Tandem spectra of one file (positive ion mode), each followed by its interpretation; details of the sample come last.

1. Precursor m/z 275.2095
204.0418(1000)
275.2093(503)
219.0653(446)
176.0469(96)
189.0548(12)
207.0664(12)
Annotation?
The ion is C15H28N2NaO+. This ion alone may not settle the call. Much of the strong signal is not assigned to this ion. Observed at 9.8 min.

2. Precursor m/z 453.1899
312.1341(1000) C17H18N3O3+
284.1393(864) C16H18N3O2+
453.1891(298) C25H26N4NaO3+ (precursor)
340.1287(135) C19H17N4NaO+•
97.1012(77) C7H13+
174.0914(71) C11H12NO+
357.1555(61)
55.0547(38)
339.1442(32)
241.0979(26)
243.1126(15)
330.1450(11)
What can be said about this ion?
[M+Na]+ of C25H26N4O3; a weak lead is Cc1ccc(CNC(=O)C(C)N2C(=O)N3CCc4c([nH]c5ccccc45)C3(C)C2=O)cc1 or something close to it. This ion alone may not settle the call. Estimated probability 0.62. Observed at 9.9 min.

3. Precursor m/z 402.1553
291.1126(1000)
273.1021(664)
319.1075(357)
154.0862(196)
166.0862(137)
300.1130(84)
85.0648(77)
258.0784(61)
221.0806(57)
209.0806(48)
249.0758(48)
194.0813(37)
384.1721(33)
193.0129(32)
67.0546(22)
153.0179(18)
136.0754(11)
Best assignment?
The ion is C21H24NO7+. Observed at 9.9 min.

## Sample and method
Instrument: Q Exactive
Preparation in this study: Natural product library mixture, with and without UV exposure, analysed by LC-MS on a Q Exactive.
Run details: material: natural products mixture; treatment: no UV (control)
Study: NIH Natural products mixture exposed to UV light
Tags: Natural Products
